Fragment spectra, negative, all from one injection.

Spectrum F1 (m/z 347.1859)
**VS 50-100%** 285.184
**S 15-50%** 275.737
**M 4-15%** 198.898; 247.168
The ion is C20H27O5-.

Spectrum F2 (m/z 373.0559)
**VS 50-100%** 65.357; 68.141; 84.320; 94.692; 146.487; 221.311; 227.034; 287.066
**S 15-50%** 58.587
The ion is C18H13O9-. A better scan would help confirm this. Much of the strong signal is not assigned to this ion.

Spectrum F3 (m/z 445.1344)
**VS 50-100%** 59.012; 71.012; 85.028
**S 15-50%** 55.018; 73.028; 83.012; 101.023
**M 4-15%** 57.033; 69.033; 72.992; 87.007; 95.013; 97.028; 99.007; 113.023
C19H25O12-; most likely C19H26O12 as [M-H]-. No structure assigned.

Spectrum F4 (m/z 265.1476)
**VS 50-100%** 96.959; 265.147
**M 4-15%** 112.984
Dodecyl sulfate, CCCCCCCCCCCCOS(=O)(=O)O or a close isomer (C12H26O4S, [M-H]-).

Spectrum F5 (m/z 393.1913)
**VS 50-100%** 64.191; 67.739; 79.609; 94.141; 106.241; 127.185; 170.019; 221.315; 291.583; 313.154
The ion is C21H29O7-. A better scan would help confirm this. Much of the strong signal is not assigned to this ion.

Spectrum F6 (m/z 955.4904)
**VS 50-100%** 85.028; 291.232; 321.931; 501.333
Ion formula probably C48H75O19-.

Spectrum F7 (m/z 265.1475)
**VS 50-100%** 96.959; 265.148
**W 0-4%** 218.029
Ion formula probably C12H25O4S-.

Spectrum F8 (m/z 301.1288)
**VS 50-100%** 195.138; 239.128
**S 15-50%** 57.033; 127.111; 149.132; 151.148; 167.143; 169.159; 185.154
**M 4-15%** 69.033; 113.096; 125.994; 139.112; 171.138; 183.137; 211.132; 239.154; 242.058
Tentatively 3-hydroxy-4-octyl-5-oxooxolane-2,3-dicarboxylic acid, CCCCCCCCC1C(=O)OC(C(=O)O)C1(O)C(=O)O (C14H22O7, [M-H]-). Likely class: Carboxylic acids and derivatives. Confidence 0.57.
Peaks: m/z 239.128 C13H19O4- (loss of CH2O3); m/z 195.138 C12H19O2-; m/z 185.154 C11H21O2-; m/z 139.112 C9H15O-
Structure candidates for C14H22O7 [M-H]-, most likely first: 3-hydroxy-4-octyl-5-oxooxolane-2,3-dicarboxylic acid, CCCCCCCCC1C(=O)OC(C(=O)O)C1(O)C(=O)O: 57%; other: 43%

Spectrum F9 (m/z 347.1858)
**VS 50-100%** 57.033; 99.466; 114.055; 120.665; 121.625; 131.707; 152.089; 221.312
The ion is C20H27O5-. A better scan would help confirm this. Much of the strong signal is not assigned to this ion.

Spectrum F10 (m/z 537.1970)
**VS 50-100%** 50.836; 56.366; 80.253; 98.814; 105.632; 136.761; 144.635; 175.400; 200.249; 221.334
Ion formula probably C26H33O12-. A better scan would help confirm this. Much of the strong signal is not assigned to this ion.

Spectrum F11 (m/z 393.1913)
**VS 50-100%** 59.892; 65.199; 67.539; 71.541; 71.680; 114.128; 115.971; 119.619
The ion is C21H29O7-. A better scan would help confirm this. Much of the strong signal is not assigned to this ion.

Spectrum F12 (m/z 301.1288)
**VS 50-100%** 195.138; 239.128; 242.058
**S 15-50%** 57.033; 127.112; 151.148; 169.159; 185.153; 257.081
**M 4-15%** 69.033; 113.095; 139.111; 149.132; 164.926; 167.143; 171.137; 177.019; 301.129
Tentatively 3-hydroxy-4-octyl-5-oxooxolane-2,3-dicarboxylic acid, CCCCCCCCC1C(=O)OC(C(=O)O)C1(O)C(=O)O (C14H22O7, [M-H]-).

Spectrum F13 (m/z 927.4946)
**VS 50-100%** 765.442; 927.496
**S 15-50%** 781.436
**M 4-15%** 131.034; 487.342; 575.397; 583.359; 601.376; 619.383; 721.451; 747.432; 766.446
Ion formula probably C47H75O18-. Confidence 0.83.
Peaks: m/z 927.496 precursor; m/z 781.436 C41H65O14-; m/z 765.442 C41H65O13-; m/z 747.432 C41H63O12-; m/z 721.451 C40H65O11-; m/z 619.383 C35H55O9-; m/z 601.376 C35H53O8-; m/z 487.342 C30H47O5-

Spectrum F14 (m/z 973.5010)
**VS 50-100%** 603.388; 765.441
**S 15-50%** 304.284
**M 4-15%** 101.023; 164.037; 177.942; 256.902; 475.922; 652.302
The ion is C48H77O20-.

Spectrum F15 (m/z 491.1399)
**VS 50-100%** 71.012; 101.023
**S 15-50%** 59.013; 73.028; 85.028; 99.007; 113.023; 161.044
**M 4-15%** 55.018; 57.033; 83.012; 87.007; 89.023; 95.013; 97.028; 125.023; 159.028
C20H27O14-; most likely C19H26O12 as [M+HCOO]-. No structure assigned.

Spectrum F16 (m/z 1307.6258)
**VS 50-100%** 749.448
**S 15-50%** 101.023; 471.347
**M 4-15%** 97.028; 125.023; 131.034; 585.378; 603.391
The ion is C62H99O29-. Much of the strong signal is not assigned to this ion.

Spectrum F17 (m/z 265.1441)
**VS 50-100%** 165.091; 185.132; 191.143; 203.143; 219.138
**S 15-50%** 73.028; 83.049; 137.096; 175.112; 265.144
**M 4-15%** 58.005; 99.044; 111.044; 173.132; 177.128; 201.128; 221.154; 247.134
The ion is C15H21O4-.

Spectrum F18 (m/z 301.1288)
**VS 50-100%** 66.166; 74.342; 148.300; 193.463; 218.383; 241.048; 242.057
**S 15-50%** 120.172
The ion is C14H21O7-. A better scan would help confirm this. Much of the strong signal is not assigned to this ion.

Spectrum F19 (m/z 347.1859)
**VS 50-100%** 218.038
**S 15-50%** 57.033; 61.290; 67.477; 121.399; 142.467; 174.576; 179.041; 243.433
The ion is C20H27O5-. A better scan would help confirm this. Much of the strong signal is not assigned to this ion.

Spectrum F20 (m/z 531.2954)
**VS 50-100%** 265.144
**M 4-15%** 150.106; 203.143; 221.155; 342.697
Ion formula probably C30H43O8-. A better scan would help confirm this. Confidence 0.72.
Peaks: m/z 265.144 C15H21O4-; m/z 221.155 C14H21O2-; m/z 203.143 C14H19O-

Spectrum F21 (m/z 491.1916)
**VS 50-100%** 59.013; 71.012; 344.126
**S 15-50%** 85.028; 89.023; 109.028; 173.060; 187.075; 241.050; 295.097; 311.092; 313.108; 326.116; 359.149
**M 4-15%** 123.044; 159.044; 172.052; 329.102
Tentatively Schizandriside, COc1cc(C2c3cc(O)c(OC)cc3CC(CO)C2COC2OCC(O)C(O)C2O)ccc1O or a related isomer (C25H32O10, [M-H]-). Likely class: Lignan glycosides. Confidence 0.52.
Peaks: m/z 359.149 C20H23O6-; m/z 344.126 C19H20O6-•; m/z 326.116 C19H18O5-•; m/z 313.108 C18H17O5-; m/z 311.092 C18H15O5-; m/z 295.097 C18H15O4-; m/z 241.050 C14H9O4-; m/z 173.060 C11H9O2-
Structure candidates for C25H32O10 [M-H]-, most likely first: Schizandriside, COc1cc(C2c3cc(O)c(OC)cc3CC(CO)C2COC2OCC(O)C(O)C2O)ccc1O: 20%; Isolariciresinol 9'-O-arabinofuranoside, COc1cc(C2c3cc(O)c(OC)cc3CC(CO)C2COC2OC(CO)C(O)C2O)ccc1O: 6%; other: 74%

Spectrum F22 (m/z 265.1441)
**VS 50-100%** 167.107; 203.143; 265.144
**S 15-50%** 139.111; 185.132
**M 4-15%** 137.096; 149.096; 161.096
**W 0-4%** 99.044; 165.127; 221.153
The ion is C15H21O4-.
